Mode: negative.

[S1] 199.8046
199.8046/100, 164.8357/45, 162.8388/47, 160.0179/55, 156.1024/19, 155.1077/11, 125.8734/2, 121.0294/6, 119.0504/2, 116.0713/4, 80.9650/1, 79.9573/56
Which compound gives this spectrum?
Reads as inorganic or metal-containing ion. (p = 0.80) The spectrum may be mixed. Eluted at 4.1 min. Collision energy 30.

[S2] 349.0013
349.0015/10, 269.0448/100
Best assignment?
Ion C15H9O8S-, likely [M-H]- of C15H10O8S; structure open. This scan alone may not settle the call. (p = 0.89). Eluted at 4.1 min. Collision energy 30.

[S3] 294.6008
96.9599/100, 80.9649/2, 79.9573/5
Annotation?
Reads as inorganic or metal-containing ion. This scan alone may not settle the call. (p = 0.78). Eluted at 4.2 min. Collision energy 30.

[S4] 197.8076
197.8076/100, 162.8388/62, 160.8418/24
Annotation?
Reads as inorganic or metal-containing ion. This scan alone may not settle the call. (p = 0.78). Eluted at 4.2 min. Collision energy 30.

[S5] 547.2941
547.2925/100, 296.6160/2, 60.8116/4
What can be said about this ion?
Tentative composition C27H49O7P2-. This scan alone may not settle the call. Eluted at 4.2 min. Collision energy 30.

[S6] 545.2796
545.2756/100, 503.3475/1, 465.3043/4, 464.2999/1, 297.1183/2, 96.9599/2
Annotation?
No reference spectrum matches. Formula candidates: C28H41N4O5S-, score 0.10. Eluted at 4.2 min. Collision energy 30.

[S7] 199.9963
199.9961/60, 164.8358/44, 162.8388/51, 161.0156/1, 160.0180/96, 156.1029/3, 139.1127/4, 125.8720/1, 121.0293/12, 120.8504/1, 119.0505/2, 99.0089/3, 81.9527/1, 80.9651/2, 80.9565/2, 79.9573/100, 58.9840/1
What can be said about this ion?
Reads as inorganic or metal-containing ion. (p = 0.80). Eluted at 4.2 min. Collision energy 30.

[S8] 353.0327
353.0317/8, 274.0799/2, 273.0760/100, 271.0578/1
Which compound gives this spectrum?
Ion C15H13O8S-, likely [M-H]- of C15H14O8S; structure open. (p = 0.80). Eluted at 4.2 min. Collision energy 30.

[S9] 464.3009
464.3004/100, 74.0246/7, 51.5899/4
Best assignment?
Ion C26H42NO6-, likely [M-H]- of C26H43NO6; structure open. This scan alone may not settle the call. (p = 0.81). Eluted at 4.2 min. Collision energy 30.
Possible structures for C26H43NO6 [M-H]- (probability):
- CC(CCC(=O)NCC(=O)O)C1CCC2C3CC(O)C4CC(O)CCC4(C)C3CC(O)C12C 0.21
- CC(CCC(=O)NCC(=O)O)C1CCC2C3CC(O)C4C(O)CCCC4(C)C3CC(O)C12C 0.07
- CC(CCC(=O)NCC(=O)O)C1CCC2C3C(O)CC4CC(O)CCC4(C)C3CC(C)C12O 0.06
- glycohyocholic acid, CC(CCC(=O)NCC(=O)O)C1CCC2C3C(O)C(O)C4CC(O)CCC4(C)C3CCC12C 0.05
- CC(CCC(=O)NCC(=O)O)C1CCC2C3(O)CCC4CC(O)CCC4(C)C3CC(O)C12C 0.03
- something else 0.58

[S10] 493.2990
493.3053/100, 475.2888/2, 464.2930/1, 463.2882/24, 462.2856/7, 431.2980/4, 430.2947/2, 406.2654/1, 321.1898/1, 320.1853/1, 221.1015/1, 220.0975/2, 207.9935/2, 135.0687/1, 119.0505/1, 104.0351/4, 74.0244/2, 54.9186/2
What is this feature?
Composition C27H42NO7-; not identified further. What was isolated is the M+1 isotope of that ion. Eluted at 4.2 min. Collision energy 30.

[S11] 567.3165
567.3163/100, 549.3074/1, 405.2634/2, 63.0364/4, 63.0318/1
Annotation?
Tentative composition C30H47O10-. This scan alone may not settle the call. Eluted at 4.2 min. Collision energy 30.

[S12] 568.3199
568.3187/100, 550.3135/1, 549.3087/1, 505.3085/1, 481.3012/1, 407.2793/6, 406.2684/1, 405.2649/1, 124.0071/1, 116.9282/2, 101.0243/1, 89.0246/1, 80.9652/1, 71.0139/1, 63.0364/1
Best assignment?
Tentative composition C30H47O10-. What was isolated is the M+1 isotope of that ion. (p = 0.80). Eluted at 4.2 min. Collision energy 30.

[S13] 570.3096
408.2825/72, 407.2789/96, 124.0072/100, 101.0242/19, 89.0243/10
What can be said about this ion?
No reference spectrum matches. Formula: undetermined. Eluted at 4.2 min. Collision energy 30.

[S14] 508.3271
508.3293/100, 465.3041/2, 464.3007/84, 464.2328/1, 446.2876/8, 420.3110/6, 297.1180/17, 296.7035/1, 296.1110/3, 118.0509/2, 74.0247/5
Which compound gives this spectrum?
Assigned ions: 464.3007 C26H42NO6-, 420.3110 C25H42NO4-, 74.0247 C2H4NO2-. [M-H]- of C28H47NO7; probably Thr-CA, CC(O)C(NC(=O)CCC(C)C1CCC2C3C(O)CC4CC(O)CCC4(C)C3CC(O)C12C)C(=O)O or a near isomer. (p = 0.78). Eluted at 4.2 min. Collision energy 30.

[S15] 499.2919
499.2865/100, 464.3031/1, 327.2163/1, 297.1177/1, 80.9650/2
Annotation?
Composition C26H44NO6S-; not identified further. What was isolated is the M+1 isotope of that ion. (p = 0.94). Eluted at 4.2 min. Collision energy 30.

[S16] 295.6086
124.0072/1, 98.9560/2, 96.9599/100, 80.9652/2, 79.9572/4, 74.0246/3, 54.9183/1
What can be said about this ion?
Reads as inorganic or metal-containing ion. (p = 0.80). Eluted at 4.2 min. Collision energy 30.

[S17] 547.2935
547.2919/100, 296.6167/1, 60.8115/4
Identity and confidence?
Tentative composition C27H49O7P2-. This scan alone may not settle the call. Eluted at 4.2 min. Collision energy 30.

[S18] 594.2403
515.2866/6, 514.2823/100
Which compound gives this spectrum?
Ion C26H44NO10S2-, likely [M-H]- of C26H45NO10S2; structure open. (p = 0.89). Eluted at 4.3 min. Collision energy 30.
Possible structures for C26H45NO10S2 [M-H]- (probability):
- CC(CCC(=O)NCCS(=O)(=O)O)C1CCC2C3C(OS(=O)(=O)O)CC4CC(O)CCC4(C)C3CC(O)C12C 0.12
- CC(CCC(=O)NCCS(=O)(=O)O)C1CCC2C3C(OS(=O)(=O)O)C(O)C4CC(O)CCC4(C)C3CCC12C 0.10
- 3-Sulfocholyltaurine, CC(CCC(=O)NCCS(=O)(=O)O)C1CCC2C3C(O)CC4CC(OS(=O)(=O)O)CCC4(C)C3CC(O)C12C 0.10
- something else 0.68

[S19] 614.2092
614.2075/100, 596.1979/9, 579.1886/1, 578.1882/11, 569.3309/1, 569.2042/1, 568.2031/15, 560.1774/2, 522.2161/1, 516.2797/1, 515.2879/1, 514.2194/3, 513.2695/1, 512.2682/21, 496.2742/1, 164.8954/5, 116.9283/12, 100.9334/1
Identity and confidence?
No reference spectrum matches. Formula: undetermined. Neutral losses: H2O to 596.1979, 2 H2O to 578.1882, CH2O2 to 568.2031. Eluted at 4.3 min. Collision energy 30.

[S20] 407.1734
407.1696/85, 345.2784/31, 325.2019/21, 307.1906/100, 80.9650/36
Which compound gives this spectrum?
Tentative composition C18H31O8S-. This scan alone may not settle the call. (p = 0.90) The spectrum may be mixed. Eluted at 4.3 min. Collision energy 30.

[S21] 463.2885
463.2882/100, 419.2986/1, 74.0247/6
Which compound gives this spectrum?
Ion C26H40NO6-, likely [M-H]- of C26H41NO6; structure open. What was isolated is the M+1 isotope of that ion. (p = 0.81). Eluted at 4.3 min. Collision energy 30.

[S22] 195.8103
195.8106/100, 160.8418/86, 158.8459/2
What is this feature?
Reads as inorganic or metal-containing ion. (p = 0.80). Eluted at 4.3 min. Collision energy 30.

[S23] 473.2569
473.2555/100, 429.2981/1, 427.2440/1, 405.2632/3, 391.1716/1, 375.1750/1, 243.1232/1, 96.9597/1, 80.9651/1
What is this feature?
Fragments: 405.2632 C24H37O5-, 243.1232 C12H19O5-, 96.9597 HO4S-, 80.9651 HO3S-. Tentative composition C24H41O7S-. (p = 0.63). Eluted at 4.4 min. Collision energy 30.
Possible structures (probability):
- Petromyzonol sulfate, CC(CCCOS(=O)(=O)O)C1CCC2C3C(O)CC4CC(O)CCC4(C)C3CC(O)C12C as [M-H]- 0.42
- CC(CCS(=O)(=O)O)C1CCC2C3C(O)CC4CC(O)CCC4(C)C3CCC12C as [M+HCOO]- 0.05
- something else 0.53

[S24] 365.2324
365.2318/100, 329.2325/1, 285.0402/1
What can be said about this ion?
Composition C21H33O5-; not identified further. This scan alone may not settle the call. Eluted at 4.4 min. Collision energy 30.

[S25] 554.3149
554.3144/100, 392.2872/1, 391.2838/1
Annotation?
Tentative composition C29H48NO7S-. This scan alone may not settle the call. Eluted at 4.4 min. Collision energy 30.

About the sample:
Organism or sample type: Mus musculus
MS platform: Thermo Orbitrap Exploris 120
This injection: dose: 0 mg/kg; treatment: saline control (gavage); strain: C57BL/6J; time: 8 weeks; extract: 80% methanol-water; material: ileal contents
Project: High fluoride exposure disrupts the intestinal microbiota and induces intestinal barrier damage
